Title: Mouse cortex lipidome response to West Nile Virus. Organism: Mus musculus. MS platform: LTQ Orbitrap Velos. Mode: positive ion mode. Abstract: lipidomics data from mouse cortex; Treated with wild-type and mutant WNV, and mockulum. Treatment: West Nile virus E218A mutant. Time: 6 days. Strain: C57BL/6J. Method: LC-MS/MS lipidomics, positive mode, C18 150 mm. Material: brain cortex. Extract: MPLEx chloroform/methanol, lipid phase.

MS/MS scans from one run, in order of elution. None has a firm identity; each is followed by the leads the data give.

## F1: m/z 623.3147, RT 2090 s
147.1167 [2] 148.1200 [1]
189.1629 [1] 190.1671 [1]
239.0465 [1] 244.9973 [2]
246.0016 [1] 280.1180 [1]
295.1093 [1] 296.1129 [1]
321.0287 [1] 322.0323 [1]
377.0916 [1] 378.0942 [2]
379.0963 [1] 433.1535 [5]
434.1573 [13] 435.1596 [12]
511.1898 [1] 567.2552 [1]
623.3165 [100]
Tentative composition C33H51O7P2+. The selected precursor is its M+2 isotope peak.

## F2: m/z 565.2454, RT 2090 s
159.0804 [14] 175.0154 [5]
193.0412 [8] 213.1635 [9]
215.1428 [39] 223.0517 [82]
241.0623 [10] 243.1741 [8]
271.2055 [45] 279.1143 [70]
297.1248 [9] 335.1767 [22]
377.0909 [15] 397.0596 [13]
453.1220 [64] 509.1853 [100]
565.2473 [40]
Tentative composition C29H43O7P2+. Confidence 0.58.
Peak formulas, by exact mass: 565.2473 = C29H43O7P2+ precursor; 509.1853 = C25H35O7P2+; 453.1220 = C21H27O7P2+; 397.0596 = C17H19O7P2+; 377.0909 = C15H23O7P2+; 335.1767 = C19H28O3P+; 297.1248 = C15H22O4P+; 279.1143 = C15H20O3P+; 271.2055 = C19H27O+; 243.1741 = C17H23O+; 241.0623 = C11H14O4P+; 223.0517 = C11H12O3P+; 215.1428 = C15H19O+; 213.1635 = C16H21+; 175.0154 = C6H8O4P+; 159.0804 = C11H11O+

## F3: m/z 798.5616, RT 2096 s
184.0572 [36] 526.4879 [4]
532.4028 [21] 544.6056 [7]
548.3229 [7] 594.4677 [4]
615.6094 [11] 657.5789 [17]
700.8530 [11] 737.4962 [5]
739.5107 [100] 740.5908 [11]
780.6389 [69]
Tentative composition C44H81NO9P+. A better scan would help confirm this.

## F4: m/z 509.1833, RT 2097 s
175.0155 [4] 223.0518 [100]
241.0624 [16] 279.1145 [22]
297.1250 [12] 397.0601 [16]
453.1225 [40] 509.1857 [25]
Likely metal adduct ion. Confidence 0.66.

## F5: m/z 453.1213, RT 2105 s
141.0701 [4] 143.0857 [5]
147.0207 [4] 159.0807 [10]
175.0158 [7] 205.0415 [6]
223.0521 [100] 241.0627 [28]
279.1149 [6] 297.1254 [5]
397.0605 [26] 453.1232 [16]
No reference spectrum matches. Ranked ion formulas (unconfirmed): C21H27O7P2+ (score 0.28, explains 100%). Precursor loses C4H8 to 397.0605. Small ions: 143.0857 C11H11+.

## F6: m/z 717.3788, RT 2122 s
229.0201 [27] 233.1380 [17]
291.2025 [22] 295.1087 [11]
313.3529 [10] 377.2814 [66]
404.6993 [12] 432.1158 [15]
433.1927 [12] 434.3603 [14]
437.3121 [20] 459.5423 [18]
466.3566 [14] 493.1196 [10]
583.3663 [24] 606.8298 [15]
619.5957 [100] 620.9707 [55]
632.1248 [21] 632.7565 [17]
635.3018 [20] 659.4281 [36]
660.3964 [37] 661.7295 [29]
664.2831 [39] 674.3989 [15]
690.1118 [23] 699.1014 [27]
Tentative composition C37H58NaO12+.

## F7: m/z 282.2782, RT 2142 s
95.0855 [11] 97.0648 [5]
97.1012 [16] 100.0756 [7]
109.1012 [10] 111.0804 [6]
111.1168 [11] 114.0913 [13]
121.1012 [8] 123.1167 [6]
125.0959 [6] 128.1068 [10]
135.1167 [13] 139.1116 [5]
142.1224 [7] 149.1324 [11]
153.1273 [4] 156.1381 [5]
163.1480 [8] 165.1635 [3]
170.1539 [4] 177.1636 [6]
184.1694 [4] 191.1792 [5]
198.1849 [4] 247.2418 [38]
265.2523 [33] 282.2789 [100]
Tentatively the lipid FA 18:1 amide (C18H35NO, [M+H]+). Confidence 0.50.
Peak formulas, by exact mass: 282.2789 = C18H36NO+ precursor; 265.2523 = C18H33O+; 247.2418 = C18H31+; 198.1849 = C12H24NO+; 184.1694 = C11H22NO+; 170.1539 = C10H20NO+; 165.1635 = C12H21+; 156.1381 = C9H18NO+; 153.1273 = C10H17O+; 149.1324 = C11H17+; 142.1224 = C8H16NO+; 139.1116 = C9H15O+; 135.1167 = C10H15+; 128.1068 = C7H14NO+; 125.0959 = C8H13O+; 123.1167 = C9H15+; 121.1012 = C9H13+; 114.0913 = C6H12NO+; 111.1168 = C8H15+; 111.0804 = C7H11O+; 109.1012 = C8H13+; 100.0756 = C5H10NO+; 97.1012 = C7H13+; 97.0648 = C6H9O+; 95.0855 = C7H11+

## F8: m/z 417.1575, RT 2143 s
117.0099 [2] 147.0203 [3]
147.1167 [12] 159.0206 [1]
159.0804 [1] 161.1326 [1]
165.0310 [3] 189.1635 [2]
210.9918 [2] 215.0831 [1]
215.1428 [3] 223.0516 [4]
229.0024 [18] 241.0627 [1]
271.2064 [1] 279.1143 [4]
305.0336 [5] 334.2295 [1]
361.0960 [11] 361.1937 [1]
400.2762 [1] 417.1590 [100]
Ion C19H31O6P2+, likely [M+H]+ of C19H30O6P2; structure open. Confidence 0.81.
Ranked candidates for C19H30O6P2 [M+H]+: CC(C)(C)c1ccc(OP2OCC3(COP(O)OC3)CO2)c(C(C)(C)C)c1 0.50; none of these 0.50
Peak formulas, by exact mass: 417.1590 = C19H31O6P2+ precursor; 361.0960 = C15H23O6P2+; 305.0336 = C11H15O6P2+; 279.1143 = C15H20O3P+; 229.0024 = C5H11O6P2+; 223.0516 = C11H12O3P+; 215.1428 = C15H19O+; 215.0831 = C10H16O3P+; 210.9918 = C5H9O5P2+; 189.1635 = C14H21+; 161.1326 = C12H17+; 159.0804 = C11H11O+; 159.0206 = C6H8O3P+; 147.1167 = C11H15+; 147.0203 = C5H8O3P+

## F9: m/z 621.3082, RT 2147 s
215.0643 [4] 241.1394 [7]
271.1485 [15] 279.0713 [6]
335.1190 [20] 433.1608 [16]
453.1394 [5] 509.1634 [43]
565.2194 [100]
Composition C33H51O7P2+; not identified further. A better scan would help confirm this. Much of the strong signal is not assigned to this ion.

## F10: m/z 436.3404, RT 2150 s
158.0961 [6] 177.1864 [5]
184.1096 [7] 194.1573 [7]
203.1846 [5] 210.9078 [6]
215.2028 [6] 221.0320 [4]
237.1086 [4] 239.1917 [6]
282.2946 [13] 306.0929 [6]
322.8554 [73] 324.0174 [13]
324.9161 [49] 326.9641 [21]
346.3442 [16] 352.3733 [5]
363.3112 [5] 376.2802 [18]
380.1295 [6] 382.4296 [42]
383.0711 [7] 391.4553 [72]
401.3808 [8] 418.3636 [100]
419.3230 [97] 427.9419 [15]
Tentative composition C26H46NO4+. Much of the strong signal is not assigned to this ion.

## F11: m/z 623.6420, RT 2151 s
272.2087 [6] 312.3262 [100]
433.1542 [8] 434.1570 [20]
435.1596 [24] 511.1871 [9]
Tentative composition C40H83N2O2+. Confidence 0.77.
Peak formulas, by exact mass: 312.3262 = C20H42NO+

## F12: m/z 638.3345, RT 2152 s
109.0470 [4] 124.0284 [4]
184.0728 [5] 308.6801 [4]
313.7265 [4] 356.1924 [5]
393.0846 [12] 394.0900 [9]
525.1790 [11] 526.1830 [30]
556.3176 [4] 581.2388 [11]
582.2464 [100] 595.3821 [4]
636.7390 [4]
Tentative composition C33H54NO7P2+. Another ion of the same compound would help confirm this. Much of the strong signal is not assigned to this ion.

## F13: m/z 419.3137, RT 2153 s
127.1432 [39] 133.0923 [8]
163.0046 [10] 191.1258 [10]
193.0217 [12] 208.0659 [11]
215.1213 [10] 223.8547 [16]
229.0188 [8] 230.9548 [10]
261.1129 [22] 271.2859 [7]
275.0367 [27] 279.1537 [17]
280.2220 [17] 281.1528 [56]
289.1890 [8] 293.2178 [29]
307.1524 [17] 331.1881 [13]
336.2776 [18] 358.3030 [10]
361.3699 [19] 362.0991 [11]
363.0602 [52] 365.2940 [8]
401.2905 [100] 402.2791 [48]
Tentative composition C26H43O4+. Much of the strong signal is not assigned to this ion.

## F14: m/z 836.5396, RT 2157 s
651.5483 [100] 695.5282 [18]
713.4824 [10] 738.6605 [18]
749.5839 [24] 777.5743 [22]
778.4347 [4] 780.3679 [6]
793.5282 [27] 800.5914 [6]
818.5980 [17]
Ion C46H79NO10P+, likely [M+H]+ of C46H78NO10P; structure open. Class: Glycerophospholipids. A better scan would help confirm this. Confidence 0.91.
Peak formulas, by exact mass: 793.5282 = C44H76NO9P+•; 651.5483 = C40H76O4P+

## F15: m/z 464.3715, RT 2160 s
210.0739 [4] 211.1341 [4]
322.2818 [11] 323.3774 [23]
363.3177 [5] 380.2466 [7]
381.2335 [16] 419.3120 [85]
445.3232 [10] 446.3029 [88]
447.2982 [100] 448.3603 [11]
Tentative composition C28H50NO4+. A better scan would help confirm this. Much of the strong signal is not assigned to this ion.

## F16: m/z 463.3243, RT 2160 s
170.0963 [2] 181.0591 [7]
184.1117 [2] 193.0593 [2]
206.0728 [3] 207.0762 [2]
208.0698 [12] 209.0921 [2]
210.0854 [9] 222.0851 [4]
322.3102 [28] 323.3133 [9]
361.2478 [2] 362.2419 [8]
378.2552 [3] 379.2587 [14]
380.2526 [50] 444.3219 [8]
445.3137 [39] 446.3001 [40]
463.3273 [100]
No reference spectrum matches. Ranked ion formulas (unconfirmed): C23H44N4NaO4+ (score 0.49, explains 90%). Precursor loses NH3 to 446.3001.

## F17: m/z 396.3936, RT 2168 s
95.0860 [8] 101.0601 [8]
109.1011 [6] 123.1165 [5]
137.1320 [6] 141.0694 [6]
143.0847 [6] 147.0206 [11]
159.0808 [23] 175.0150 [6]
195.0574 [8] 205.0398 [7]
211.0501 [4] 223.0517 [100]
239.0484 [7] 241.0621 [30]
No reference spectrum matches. Formula: undetermined. Small ions: 141.0694 C11H9+, 137.1320 C10H17+, 123.1165 C9H15+, 109.1011 C8H13+, 101.0601 C5H9O2+, 95.0860 C7H11+.

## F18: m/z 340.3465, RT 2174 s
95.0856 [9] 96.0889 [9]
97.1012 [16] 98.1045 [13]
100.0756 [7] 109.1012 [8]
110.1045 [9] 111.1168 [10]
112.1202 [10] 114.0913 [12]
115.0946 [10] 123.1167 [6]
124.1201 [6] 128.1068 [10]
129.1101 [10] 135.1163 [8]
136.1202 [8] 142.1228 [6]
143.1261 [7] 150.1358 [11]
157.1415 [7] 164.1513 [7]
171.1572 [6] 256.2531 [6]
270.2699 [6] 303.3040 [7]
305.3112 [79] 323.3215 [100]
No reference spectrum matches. Formula: undetermined. Precursor loses NH3 to 323.3215, H2O + NH3 to 305.3112. Small ions: 135.1163 C10H15+, 128.1068 C7H14NO+, 123.1167 C9H15+, 114.0913 C6H12NO+, 111.1168 C8H15+, 109.1012 C8H13+, 100.0756 C5H10NO+, 97.1012 C7H13+, 95.0856 C7H11+.

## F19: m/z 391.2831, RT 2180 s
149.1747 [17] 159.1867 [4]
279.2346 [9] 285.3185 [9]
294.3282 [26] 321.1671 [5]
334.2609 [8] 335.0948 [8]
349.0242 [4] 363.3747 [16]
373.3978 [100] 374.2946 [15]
Tentative composition C24H39O4+. A better scan would help confirm this. Much of the strong signal is not assigned to this ion.
